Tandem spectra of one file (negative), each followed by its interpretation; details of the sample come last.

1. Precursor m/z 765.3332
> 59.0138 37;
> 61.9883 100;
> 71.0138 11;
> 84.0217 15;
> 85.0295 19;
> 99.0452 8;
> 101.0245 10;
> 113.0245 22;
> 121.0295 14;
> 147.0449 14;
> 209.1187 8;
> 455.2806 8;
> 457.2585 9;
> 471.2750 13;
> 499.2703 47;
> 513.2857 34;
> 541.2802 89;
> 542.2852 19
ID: Composition C38H53O16-; not identified further. CE 27.5.
Assigned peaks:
- 513.2857 C30H41O7-
- 499.2703 C29H39O7-
- 471.2750 C28H39O6-
- 455.2806 C28H39O5-
- 209.1187 C12H17O3-
- 147.0449 C9H7O2-
- 121.0295 C7H5O2-
- 113.0245 C5H5O3-
- 101.0245 C4H5O3-
- 99.0452 C5H7O2-
- 85.0295 C4H5O2-
- 71.0138 C3H3O2-
- 59.0138 C2H3O2-

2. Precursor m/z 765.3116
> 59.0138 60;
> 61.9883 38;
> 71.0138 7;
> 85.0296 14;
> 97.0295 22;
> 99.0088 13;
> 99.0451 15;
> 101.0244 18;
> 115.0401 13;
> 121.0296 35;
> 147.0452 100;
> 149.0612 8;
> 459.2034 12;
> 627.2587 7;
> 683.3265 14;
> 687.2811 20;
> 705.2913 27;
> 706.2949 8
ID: Losses from the precursor: C2H4O2 to 705.2913. Small ions: 115.0401 C5H7O3-, 101.0244 C4H5O3-, 99.0451 C5H7O2-, 99.0088 C4H3O3-, 97.0295 C5H5O2-, 85.0296 C4H5O2-, 71.0138 C3H3O2-, 59.0138 C2H3O2-. No confident formula. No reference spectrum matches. CE 27.5.

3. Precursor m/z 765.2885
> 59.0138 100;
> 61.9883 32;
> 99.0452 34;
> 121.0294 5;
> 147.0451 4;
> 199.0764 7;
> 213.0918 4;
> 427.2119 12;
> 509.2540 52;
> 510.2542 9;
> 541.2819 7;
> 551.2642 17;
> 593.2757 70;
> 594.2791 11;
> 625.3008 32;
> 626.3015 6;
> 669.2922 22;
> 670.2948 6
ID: Small ions: 99.0452 C5H7O2-, 59.0138 C2H3O2-. No confident formula. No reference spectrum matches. CE 27.5.

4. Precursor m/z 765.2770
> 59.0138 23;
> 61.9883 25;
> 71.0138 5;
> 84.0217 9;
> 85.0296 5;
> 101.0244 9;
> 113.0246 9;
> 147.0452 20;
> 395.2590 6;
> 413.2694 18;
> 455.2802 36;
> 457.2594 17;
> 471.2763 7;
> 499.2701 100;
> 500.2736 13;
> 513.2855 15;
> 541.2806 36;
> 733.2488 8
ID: Ion formula probably C40H45O15-. CE 27.5.
Assigned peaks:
- 499.2701 C29H39O7-
- 471.2763 C28H39O6-
- 457.2594 C27H37O6-
- 455.2802 C28H39O5-
- 395.2590 C26H35O3-
- 147.0452 C9H7O2-
- 113.0246 C5H5O3-
- 101.0244 C4H5O3-
- 85.0296 C4H5O2-
- 71.0138 C3H3O2-
- 59.0138 C2H3O2-

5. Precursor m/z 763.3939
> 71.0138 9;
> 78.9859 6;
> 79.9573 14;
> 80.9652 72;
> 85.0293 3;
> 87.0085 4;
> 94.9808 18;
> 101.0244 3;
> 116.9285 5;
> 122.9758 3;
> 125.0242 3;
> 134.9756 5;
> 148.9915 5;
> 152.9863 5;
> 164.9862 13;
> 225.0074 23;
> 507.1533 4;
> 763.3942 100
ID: A weak lead: SQDG 28:3;O2, C37H64O14S, [M-H]-. CE 27.5.
Assigned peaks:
- 763.3942 C37H63O14S- (precursor)
- 225.0074 C6H9O7S-
- 164.9862 C4H5O5S-
- 152.9863 C3H5O5S-
- 148.9915 C4H5O4S-
- 134.9756 C3H3O4S-
- 125.0242 C6H5O3-
- 101.0244 C4H5O3-
- 94.9808 CH3O3S-
- 87.0085 C3H3O3-
- 80.9652 HO3S-
- 78.9859 CH3O2S-
- 71.0138 C3H3O2-

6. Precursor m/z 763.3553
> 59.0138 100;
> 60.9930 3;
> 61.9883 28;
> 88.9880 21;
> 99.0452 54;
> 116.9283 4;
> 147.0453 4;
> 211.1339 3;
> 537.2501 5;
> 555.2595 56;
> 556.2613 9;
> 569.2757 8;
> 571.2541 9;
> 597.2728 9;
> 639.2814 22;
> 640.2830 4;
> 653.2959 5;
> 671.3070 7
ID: Small ions: 99.0452 C5H7O2-, 59.0138 C2H3O2-. No confident formula. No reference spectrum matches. CE 27.5.

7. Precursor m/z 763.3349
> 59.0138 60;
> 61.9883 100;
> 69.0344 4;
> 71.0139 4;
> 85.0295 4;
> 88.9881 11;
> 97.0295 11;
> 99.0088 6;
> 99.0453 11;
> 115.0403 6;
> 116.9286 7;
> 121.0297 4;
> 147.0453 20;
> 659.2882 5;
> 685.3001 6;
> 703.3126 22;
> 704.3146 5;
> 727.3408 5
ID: Small ions: 115.0403 C5H7O3-, 99.0453 C5H7O2-, 99.0088 C4H3O3-, 97.0295 C5H5O2-, 59.0138 C2H3O2-. No confident formula. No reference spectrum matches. CE 27.5.

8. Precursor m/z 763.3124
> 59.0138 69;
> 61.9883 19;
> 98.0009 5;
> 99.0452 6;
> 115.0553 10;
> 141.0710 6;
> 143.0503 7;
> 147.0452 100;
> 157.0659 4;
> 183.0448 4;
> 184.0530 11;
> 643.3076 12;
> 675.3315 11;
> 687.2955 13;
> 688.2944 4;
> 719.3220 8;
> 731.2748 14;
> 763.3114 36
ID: Small ions: 143.0503 C10H7O-, 141.0710 C11H9-, 115.0553 C9H7-, 99.0452 C5H7O2-, 59.0138 C2H3O2-. No confident formula. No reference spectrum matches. CE 27.5.

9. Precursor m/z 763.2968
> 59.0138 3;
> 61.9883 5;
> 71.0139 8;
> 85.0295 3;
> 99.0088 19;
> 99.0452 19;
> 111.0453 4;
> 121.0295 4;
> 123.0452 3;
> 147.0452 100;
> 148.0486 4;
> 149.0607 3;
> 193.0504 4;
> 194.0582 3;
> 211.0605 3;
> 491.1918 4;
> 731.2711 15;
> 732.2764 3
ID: Likely formula C41H48O14 ([M-H]-, ion C41H47O14-). CE 27.5.
Assigned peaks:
- 731.2711 C40H43O13- (loss of CH4O)
- 147.0452 C9H7O2-
- 121.0295 C7H5O2-
- 111.0453 C6H7O2-
- 99.0452 C5H7O2-
- 99.0088 C4H3O3-
- 71.0139 C3H3O2-

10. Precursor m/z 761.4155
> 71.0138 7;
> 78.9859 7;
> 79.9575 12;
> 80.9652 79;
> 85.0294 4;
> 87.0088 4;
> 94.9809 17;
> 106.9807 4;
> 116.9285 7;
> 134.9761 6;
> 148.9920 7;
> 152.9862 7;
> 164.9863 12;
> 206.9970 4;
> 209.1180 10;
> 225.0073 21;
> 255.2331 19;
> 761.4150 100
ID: A weak lead: SQDG 29:3;O, C38H66O13S, [M-H]-. CE 27.5.
Assigned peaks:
- 761.4150 C38H65O13S- (precursor)
- 255.2331 C16H31O2-
- 225.0073 C6H9O7S-
- 209.1180 C12H17O3-
- 206.9970 C6H7O6S-
- 164.9863 C4H5O5S-
- 152.9862 C3H5O5S-
- 148.9920 C4H5O4S-
- 134.9761 C3H3O4S-
- 106.9807 C2H3O3S-
- 94.9809 CH3O3S-
- 87.0088 C3H3O3-
- 85.0294 C4H5O2-
- 80.9652 HO3S-
- 78.9859 CH3O2S-
- 71.0138 C3H3O2-

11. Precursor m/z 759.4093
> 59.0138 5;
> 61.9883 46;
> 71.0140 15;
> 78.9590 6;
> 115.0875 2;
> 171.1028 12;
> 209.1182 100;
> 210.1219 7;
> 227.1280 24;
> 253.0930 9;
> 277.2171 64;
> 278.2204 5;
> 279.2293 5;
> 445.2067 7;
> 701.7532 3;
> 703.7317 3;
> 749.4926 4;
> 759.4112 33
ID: Small ions: 171.1028 C9H15O3-, 71.0140 C3H3O2-. No confident formula. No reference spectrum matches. CE 27.5.

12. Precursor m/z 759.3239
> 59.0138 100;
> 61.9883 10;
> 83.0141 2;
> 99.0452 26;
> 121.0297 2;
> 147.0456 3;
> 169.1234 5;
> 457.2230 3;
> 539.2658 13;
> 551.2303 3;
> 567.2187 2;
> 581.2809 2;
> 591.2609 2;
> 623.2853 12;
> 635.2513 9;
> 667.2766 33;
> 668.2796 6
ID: Small ions: 169.1234 C10H17O2-, 99.0452 C5H7O2-, 59.0138 C2H3O2-. No confident formula. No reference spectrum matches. CE 27.5.

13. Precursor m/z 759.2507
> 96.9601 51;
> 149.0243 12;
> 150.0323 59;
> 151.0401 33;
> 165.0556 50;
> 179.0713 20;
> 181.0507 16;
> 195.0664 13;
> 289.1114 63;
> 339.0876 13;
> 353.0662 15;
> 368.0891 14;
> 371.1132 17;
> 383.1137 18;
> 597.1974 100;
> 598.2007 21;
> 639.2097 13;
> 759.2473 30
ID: Small ions: 151.0401 C8H7O3-, 149.0243 C8H5O3-. No confident formula. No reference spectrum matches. CE 27.5.

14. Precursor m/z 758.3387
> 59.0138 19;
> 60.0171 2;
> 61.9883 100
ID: Ion formula probably C39H52NO14-. CE 27.5.
Assigned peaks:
- 59.0138 C2H3O2-

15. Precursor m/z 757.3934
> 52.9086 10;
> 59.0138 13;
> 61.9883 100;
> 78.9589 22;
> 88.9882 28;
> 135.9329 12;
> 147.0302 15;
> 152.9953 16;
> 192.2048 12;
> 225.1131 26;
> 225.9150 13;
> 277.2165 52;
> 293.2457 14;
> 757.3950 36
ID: Small ions: 147.0302 C5H7O5-, 59.0138 C2H3O2-. No confident formula. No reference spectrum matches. CE 27.5.

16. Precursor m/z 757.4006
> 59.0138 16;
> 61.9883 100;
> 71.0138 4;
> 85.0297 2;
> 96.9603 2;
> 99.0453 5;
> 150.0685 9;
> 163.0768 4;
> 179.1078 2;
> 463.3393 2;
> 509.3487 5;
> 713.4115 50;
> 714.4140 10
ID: Losses from the precursor: CO2 to 713.4115. Small ions: 59.0138 C2H3O2-. No confident formula. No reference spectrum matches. CE 27.5.

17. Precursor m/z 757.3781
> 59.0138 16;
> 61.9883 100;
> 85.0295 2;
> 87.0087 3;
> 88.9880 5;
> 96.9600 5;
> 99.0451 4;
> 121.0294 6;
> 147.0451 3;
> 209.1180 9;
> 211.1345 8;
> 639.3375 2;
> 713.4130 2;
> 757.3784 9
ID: Small ions: 121.0294 C7H5O2-, 59.0138 C2H3O2-. No confident formula. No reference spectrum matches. CE 27.5.

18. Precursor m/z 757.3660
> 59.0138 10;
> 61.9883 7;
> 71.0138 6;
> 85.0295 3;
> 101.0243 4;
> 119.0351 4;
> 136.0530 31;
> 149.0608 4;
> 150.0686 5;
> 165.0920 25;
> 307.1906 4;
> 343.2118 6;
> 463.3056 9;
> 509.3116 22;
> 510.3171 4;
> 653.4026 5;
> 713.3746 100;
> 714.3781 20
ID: Ion formula probably C37H57O16-. CE 27.5.

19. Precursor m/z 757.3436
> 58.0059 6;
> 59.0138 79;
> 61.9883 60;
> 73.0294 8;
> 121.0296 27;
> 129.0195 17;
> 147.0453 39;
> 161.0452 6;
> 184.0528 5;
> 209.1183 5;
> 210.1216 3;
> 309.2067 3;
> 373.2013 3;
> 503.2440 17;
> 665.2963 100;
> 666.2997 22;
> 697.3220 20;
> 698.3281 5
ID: Small ions: 129.0195 C5H5O4-, 73.0294 C3H5O2-, 59.0138 C2H3O2-. No confident formula. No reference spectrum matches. CE 27.5.

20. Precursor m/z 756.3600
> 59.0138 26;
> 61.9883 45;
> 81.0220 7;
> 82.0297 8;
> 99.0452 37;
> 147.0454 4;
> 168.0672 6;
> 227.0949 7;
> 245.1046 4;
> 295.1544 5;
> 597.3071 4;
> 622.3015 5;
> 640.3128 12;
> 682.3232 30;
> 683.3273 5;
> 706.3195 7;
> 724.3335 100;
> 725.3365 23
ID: Small ions: 168.0672 C8H10NO3-, 99.0452 C5H7O2-, 82.0297 C4H4NO-, 59.0138 C2H3O2-. No confident formula. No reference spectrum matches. CE 27.5.

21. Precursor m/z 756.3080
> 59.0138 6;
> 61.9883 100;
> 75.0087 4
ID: Small ions: 59.0138 C2H3O2-. Ranked ion formulas (unconfirmed): C35H50NO17-, score 0.83. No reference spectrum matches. CE 27.5.

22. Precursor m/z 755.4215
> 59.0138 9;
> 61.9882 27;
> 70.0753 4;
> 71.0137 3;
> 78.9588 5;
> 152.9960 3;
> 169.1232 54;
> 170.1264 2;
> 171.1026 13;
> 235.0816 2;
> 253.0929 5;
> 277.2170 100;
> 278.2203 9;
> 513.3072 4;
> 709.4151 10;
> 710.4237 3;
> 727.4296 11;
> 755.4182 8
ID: Losses from the precursor: CO to 727.4296. Small ions: 59.0138 C2H3O2-. No confident formula. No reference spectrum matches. CE 27.5.

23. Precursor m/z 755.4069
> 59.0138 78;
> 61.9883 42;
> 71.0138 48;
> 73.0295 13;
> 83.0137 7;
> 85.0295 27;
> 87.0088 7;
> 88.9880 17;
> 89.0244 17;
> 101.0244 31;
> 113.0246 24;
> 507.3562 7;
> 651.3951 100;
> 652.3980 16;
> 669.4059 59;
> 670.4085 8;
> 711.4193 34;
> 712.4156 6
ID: Composition C35H63O17-; not identified further. CE 27.5.
Assigned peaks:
- 711.4193 C34H63O15- (loss of CO2)
- 507.3562 C26H51O9-
- 113.0246 C5H5O3-
- 101.0244 C4H5O3-
- 89.0244 C3H5O3-
- 88.9880 C2HO4-
- 87.0088 C3H3O3-
- 85.0295 C4H5O2-
- 83.0137 C4H3O2-
- 73.0295 C3H5O2-
- 71.0138 C3H3O2-
- 59.0138 C2H3O2-

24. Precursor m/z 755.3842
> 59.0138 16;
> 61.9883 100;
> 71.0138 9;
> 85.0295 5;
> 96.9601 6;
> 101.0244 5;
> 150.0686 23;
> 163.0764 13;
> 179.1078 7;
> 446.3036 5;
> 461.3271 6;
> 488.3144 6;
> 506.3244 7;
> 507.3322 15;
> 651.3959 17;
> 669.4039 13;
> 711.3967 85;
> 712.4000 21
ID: Ion formula probably C38H59O15-. CE 27.5.

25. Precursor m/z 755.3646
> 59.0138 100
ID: Ion formula probably C41H55O13-. CE 27.5.
Assigned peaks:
- 59.0138 C2H3O2-

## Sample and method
Species named by the depositors: Melia azedarach
Mass spectrometer: Q Exactive
Title: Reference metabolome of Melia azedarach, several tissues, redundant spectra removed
